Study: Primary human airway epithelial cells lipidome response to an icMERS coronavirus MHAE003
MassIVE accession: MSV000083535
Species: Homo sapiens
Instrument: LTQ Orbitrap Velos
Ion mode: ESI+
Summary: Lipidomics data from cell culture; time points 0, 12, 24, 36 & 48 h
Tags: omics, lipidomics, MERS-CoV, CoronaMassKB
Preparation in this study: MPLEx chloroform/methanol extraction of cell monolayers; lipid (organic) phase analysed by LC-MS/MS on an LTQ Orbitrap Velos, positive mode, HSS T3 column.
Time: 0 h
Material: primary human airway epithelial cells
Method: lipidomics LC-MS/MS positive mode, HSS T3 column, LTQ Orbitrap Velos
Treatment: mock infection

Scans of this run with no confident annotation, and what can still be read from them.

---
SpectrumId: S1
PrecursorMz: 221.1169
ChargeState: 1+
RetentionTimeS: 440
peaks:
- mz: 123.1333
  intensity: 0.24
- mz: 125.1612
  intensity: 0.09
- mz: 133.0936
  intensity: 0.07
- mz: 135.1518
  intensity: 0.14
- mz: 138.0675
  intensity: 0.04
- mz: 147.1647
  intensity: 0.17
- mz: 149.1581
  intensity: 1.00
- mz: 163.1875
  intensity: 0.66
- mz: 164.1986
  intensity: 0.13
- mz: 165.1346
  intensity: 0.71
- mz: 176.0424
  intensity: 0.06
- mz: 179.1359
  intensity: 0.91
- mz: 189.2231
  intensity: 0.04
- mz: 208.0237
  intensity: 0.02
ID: Composition C13H17O3+; not identified further. A better scan would help confirm this. Much of the strong signal is not assigned to this ion.

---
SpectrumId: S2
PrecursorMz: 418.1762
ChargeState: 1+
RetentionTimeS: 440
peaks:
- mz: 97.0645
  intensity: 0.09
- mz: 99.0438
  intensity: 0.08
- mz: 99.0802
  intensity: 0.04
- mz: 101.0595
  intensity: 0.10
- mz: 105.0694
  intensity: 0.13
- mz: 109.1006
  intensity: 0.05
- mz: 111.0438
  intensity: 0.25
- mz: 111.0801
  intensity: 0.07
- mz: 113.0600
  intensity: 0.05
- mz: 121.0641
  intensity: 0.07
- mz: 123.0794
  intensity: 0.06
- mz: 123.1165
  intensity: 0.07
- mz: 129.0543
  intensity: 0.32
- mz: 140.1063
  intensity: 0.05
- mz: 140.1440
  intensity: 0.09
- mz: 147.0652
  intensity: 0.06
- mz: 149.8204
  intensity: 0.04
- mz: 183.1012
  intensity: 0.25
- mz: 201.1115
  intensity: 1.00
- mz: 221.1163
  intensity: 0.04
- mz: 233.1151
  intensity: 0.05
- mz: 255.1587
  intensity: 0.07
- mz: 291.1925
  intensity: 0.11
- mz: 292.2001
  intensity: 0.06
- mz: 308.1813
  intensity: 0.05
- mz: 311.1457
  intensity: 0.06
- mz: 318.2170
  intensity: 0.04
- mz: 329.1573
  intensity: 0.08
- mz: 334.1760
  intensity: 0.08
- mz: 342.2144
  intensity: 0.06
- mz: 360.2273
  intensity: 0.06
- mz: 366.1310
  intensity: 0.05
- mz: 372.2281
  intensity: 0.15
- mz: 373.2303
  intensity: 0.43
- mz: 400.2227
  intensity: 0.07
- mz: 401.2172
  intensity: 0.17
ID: Fragments with one fitting formula: 140.1440 C9H18N+, 123.1165 C9H15+, 113.0600 C6H9O2+, 105.0694 C8H9+. No confident formula. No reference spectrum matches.

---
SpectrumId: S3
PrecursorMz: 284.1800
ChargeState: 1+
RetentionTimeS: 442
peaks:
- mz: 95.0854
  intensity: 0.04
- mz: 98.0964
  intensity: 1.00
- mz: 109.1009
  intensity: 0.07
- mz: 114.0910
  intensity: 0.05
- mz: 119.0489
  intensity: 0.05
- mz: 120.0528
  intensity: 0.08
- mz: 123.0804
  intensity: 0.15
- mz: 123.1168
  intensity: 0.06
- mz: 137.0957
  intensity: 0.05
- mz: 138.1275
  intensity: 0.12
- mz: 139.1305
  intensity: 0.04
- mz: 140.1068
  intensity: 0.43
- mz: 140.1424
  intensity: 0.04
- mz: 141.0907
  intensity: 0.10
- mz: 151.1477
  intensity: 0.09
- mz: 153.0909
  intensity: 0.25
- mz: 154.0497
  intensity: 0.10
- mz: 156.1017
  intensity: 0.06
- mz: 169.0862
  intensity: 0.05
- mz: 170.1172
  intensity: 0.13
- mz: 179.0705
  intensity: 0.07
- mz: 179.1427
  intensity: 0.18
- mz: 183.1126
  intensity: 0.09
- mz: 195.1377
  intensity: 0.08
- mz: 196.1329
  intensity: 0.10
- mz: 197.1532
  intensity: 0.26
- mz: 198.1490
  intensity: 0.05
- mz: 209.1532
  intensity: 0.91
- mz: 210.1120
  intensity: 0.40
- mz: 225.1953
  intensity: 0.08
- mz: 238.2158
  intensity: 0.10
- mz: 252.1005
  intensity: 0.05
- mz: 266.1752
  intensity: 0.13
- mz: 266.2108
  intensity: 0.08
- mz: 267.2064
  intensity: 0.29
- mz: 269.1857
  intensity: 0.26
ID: Fragments with one fitting formula: 151.1477 C11H19+, 138.1275 C9H16N+, 123.1168 C9H15+, 109.1009 C8H13+, 98.0964 C6H12N+. No confident formula. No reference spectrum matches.

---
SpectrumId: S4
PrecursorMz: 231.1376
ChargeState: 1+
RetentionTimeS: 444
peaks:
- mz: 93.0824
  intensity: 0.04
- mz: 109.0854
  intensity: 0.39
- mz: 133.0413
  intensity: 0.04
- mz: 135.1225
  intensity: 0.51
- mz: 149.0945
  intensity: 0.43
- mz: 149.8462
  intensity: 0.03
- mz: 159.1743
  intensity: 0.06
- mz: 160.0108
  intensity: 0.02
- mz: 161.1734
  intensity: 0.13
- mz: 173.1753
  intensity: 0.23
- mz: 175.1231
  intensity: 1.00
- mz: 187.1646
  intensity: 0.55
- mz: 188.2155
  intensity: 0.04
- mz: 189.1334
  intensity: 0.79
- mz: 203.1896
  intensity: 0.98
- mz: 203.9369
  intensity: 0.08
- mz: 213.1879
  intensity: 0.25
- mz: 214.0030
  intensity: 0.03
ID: Composition C15H19O2+; not identified further. A better scan would help confirm this. Much of the strong signal is not assigned to this ion.

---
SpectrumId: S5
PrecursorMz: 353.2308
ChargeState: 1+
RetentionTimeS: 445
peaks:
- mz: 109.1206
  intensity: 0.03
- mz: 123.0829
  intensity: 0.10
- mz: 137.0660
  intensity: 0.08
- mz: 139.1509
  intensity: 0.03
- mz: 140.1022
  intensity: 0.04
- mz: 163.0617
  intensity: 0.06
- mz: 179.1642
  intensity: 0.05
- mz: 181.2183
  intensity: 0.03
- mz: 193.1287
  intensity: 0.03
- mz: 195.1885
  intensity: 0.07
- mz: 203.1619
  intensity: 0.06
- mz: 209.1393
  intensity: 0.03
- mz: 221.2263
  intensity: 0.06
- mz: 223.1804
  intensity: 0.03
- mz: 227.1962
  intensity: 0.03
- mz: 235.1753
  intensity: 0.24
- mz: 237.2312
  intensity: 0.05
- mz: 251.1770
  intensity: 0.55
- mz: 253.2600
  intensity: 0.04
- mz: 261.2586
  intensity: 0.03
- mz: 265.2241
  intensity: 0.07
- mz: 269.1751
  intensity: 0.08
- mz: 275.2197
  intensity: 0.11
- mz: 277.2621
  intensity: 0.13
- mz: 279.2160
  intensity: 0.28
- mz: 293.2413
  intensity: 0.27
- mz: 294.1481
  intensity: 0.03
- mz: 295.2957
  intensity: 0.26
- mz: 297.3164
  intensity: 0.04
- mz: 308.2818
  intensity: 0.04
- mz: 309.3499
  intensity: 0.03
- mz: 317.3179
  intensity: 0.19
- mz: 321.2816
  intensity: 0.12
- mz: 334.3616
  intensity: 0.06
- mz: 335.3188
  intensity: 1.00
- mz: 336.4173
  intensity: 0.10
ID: Tentative composition C20H33O5+. Much of the strong signal is not assigned to this ion.

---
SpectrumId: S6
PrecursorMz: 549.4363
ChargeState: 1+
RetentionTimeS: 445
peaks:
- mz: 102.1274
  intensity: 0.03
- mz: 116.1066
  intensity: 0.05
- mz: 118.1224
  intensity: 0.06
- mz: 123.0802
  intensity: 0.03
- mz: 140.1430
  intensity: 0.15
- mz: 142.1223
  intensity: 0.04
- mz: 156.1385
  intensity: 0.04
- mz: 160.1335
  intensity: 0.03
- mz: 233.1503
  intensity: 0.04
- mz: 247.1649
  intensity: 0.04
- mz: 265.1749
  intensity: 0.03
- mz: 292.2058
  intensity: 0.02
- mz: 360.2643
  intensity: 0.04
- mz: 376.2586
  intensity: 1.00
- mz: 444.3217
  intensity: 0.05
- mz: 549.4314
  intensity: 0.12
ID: Fragments with one fitting formula: 140.1430 C9H18N+, 118.1224 C6H16NO+. No confident formula. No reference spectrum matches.

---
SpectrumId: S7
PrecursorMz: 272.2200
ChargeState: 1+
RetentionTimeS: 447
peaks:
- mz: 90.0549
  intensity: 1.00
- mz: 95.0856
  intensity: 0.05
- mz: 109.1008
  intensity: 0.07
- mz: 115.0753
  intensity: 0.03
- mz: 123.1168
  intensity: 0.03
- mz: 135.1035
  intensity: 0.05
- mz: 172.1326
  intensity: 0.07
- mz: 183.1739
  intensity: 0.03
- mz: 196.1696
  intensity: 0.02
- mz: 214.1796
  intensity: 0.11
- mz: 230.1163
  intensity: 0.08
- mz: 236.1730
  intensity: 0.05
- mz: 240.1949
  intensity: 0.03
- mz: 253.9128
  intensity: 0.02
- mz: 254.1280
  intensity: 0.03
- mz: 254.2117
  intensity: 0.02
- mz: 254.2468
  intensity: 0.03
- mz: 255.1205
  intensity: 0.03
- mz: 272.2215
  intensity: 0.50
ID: Ion C15H30NO3+, likely [M+H]+ of C15H29NO3; structure open. Likely class: Carboxylic acids and derivatives.
Annotated peaks: 272.2215 C15H30NO3+ precursor; 214.1796 C12H24NO2+ (C3H6O lost); 172.1326 C9H18NO2+; 109.1008 C8H13+; 95.0856 C7H11+; 90.0549 C3H8NO2+
Possible structures for C15H29NO3 [M+H]+ (probability): N-Dodecanoyl-N-methylglycine, CCCCCCCCCCCC(=O)N(C)CC(=O)O: 28%; 2-(dodecanoylamino)propanoic acid, CCCCCCCCCCCC(=O)NC(C)C(=O)O: 8%; not listed: 64%

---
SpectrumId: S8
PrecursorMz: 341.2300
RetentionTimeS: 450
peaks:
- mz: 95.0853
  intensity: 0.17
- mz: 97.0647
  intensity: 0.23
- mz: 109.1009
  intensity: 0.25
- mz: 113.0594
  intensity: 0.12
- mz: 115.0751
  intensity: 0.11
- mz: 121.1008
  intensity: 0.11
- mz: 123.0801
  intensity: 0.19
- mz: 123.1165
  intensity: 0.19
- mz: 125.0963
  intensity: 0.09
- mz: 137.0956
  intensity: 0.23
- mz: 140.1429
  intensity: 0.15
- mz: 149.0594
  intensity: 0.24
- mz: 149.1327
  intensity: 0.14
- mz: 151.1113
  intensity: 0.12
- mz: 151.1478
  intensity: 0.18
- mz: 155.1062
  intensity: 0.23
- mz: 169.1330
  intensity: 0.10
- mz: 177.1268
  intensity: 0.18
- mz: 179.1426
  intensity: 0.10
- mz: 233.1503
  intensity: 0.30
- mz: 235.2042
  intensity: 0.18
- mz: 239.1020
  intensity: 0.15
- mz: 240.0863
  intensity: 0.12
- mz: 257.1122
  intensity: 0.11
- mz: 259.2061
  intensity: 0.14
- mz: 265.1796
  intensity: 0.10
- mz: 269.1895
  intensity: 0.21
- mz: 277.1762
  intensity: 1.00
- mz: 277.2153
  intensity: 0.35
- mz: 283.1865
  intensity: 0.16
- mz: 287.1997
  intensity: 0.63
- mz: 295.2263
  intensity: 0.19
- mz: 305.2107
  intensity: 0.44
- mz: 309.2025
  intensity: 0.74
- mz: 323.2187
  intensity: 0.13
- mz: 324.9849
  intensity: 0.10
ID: Losses from the precursor: 2 H2O to 305.2107, CH2O2 to 295.2263, 3 H2O to 287.1997, CH2O2 + H2O to 277.2153. Fragments with one fitting formula: 151.1478 C11H19+, 149.1327 C11H17+, 140.1429 C9H18N+, 125.0963 C8H13O+, 123.1165 C9H15+, 121.1008 C9H13+, 109.1009 C8H13+, 95.0853 C7H11+. No confident formula. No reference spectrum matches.
